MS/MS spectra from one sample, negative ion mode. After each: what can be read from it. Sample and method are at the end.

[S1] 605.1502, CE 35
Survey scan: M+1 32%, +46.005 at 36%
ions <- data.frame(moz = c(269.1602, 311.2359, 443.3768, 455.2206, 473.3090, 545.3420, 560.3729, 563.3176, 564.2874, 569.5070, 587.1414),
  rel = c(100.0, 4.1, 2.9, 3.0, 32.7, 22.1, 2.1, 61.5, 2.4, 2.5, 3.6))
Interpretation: Tentative composition C28H29O15-. Some main peaks are unassigned, so the spectrum may be mixed. tR 70.0 min.

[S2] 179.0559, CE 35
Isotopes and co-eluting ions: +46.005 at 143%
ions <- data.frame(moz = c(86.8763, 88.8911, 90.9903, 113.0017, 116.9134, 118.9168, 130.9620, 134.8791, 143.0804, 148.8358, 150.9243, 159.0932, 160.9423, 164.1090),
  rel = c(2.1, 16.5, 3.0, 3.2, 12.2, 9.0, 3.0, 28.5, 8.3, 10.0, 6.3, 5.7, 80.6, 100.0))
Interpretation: Tentative composition C6H11O6-. Some main peaks are unassigned, so the spectrum may be mixed. tR 70.1 min.

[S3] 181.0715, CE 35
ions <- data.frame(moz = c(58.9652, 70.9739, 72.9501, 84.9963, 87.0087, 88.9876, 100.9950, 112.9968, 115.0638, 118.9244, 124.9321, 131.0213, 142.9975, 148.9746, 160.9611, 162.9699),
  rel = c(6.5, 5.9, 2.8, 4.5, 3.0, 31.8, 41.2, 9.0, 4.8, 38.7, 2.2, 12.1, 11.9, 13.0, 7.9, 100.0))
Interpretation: Tentative composition C6H13O6-. Some main peaks are unassigned, so the spectrum may be mixed. tR 70.2 min.

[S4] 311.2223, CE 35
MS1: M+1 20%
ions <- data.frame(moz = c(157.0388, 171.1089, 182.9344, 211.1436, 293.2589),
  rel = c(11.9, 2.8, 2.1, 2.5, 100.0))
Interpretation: Tentative composition C18H31O4-. This scan alone may not settle the call. Some main peaks are unassigned, so the spectrum may be mixed. tR 70.4 min.

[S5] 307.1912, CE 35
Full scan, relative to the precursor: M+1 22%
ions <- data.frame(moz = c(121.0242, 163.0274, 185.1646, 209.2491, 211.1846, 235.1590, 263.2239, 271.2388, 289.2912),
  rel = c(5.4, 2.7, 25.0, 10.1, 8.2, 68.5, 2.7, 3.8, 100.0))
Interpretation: Tentative composition C18H27O4-. Some main peaks are unassigned, so the spectrum may be mixed. tR 70.4 min.

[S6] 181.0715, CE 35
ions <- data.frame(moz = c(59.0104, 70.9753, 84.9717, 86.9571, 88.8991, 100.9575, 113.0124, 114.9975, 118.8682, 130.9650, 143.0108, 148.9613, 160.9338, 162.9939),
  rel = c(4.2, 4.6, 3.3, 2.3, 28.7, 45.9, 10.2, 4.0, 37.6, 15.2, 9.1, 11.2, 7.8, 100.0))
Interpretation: Tentative composition C6H13O6-. This scan alone may not settle the call. Some main peaks are unassigned, so the spectrum may be mixed. The spectrum may be mixed. tR 70.7 min.

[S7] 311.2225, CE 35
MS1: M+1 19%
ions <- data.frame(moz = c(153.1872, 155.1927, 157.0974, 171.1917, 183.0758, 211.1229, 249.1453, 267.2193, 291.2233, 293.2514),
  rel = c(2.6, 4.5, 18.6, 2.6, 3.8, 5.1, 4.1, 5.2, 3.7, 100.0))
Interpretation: Tentative composition C18H31O4-. Some main peaks are unassigned, so the spectrum may be mixed. tR 70.7 min.

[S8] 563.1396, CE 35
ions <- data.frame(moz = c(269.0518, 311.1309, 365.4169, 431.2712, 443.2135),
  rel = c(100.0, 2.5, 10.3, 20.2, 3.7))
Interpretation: Tentative composition C26H27O14-. The spectrum may be mixed. tR 70.8 min.
Chance of each structure for C26H28O14 [M-H]-: 0.29 Apiin, O=c1cc(-c2ccc(O)cc2)oc2cc(OC3OC(CO)C(O)C(O)C3OC3OCC(O)(CO)C3O)cc(O)c12; 0.71 other

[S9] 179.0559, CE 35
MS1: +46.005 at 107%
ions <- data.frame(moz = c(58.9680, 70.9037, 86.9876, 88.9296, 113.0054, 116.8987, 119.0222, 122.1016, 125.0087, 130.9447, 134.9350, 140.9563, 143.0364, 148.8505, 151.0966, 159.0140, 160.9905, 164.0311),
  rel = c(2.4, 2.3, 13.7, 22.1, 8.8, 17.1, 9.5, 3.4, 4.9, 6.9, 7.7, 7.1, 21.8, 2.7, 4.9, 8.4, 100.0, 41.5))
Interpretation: Tentative composition C6H11O6-. Some main peaks are unassigned, so the spectrum may be mixed. tR 70.9 min.

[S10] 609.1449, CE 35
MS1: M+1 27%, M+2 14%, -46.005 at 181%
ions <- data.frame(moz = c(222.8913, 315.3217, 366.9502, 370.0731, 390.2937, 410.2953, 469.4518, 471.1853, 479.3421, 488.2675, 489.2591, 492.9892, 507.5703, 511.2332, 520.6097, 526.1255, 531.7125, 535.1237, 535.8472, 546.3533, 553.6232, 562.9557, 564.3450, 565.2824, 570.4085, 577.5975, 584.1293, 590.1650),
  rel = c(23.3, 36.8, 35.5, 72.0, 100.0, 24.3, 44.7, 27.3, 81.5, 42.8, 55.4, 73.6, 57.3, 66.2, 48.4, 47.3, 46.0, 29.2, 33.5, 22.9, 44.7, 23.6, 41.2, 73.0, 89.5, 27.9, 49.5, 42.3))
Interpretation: Tentative composition C27H29O16-. Some main peaks are unassigned, so the spectrum may be mixed. tR 70.9 min.

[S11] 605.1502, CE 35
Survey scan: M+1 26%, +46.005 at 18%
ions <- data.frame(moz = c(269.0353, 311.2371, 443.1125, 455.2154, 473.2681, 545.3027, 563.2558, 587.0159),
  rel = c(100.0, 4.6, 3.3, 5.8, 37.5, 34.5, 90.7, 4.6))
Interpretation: Tentative composition C28H29O15-. This scan alone may not settle the call. Some main peaks are unassigned, so the spectrum may be mixed. tR 71.0 min.

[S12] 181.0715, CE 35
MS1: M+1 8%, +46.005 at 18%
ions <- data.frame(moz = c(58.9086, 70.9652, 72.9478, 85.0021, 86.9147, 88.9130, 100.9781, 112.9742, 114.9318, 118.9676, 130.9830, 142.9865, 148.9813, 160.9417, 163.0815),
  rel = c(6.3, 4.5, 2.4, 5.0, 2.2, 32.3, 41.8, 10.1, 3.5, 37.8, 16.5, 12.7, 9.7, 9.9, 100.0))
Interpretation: Tentative composition C6H13O6-. This scan alone may not settle the call. Some main peaks are unassigned, so the spectrum may be mixed. tR 71.1 min.

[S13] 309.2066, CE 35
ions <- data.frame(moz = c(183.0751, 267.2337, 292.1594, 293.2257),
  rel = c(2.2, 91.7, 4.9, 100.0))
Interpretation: Tentative composition C18H29O4-. Some main peaks are unassigned, so the spectrum may be mixed. tR 71.2 min.

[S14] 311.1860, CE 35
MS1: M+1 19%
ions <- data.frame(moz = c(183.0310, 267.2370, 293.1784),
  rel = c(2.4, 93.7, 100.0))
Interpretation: Tentative composition C17H27O5-. tR 71.2 min.

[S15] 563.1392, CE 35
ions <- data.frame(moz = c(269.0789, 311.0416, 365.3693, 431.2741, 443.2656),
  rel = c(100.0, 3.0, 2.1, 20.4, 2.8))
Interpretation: Tentative composition C26H27O14-. This scan alone may not settle the call. Some main peaks are unassigned, so the spectrum may be mixed. The spectrum may be mixed. tR 71.3 min.

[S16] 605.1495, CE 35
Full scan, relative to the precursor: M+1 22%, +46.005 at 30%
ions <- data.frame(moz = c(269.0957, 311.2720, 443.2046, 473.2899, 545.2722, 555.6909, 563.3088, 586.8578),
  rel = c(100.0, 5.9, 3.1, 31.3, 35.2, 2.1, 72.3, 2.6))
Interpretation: Tentative composition C28H29O15-. This scan alone may not settle the call. Some main peaks are unassigned, so the spectrum may be mixed. tR 71.4 min.

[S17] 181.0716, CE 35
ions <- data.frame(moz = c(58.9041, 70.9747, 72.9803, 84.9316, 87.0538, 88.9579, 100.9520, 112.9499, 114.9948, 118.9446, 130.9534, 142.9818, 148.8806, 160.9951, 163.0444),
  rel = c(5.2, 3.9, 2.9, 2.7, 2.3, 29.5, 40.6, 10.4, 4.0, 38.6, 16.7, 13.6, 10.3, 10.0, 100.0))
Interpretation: Tentative composition C6H13O6-. Some main peaks are unassigned, so the spectrum may be mixed. The spectrum may be mixed. tR 71.5 min.

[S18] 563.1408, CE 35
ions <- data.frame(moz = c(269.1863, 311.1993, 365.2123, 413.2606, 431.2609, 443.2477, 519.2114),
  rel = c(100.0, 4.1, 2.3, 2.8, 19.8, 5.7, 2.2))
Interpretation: Tentative composition C26H27O14-. This scan alone may not settle the call. Some main peaks are unassigned, so the spectrum may be mixed. The spectrum may be mixed. tR 72.0 min.

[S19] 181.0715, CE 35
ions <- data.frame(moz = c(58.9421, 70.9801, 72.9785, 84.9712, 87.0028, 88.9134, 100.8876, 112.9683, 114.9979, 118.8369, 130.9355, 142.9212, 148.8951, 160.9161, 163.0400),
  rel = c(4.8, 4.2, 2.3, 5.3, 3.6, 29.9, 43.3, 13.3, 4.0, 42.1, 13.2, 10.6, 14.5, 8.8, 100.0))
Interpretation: Tentative composition C6H13O6-. This scan alone may not settle the call. Some main peaks are unassigned, so the spectrum may be mixed. The spectrum may be mixed. tR 72.1 min.

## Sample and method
Listed for the study as a whole: Petroselinum crispum, blank sample
MS platform: LTQ-FT (Thermo Fisher Scientific)
Run details: treatment: cultivation shelf grown, 15N labeled; organism: Petroselinum crispum; cultivar: Paramount; tissue: shoot
Data set: LC-MS analysis of parsley
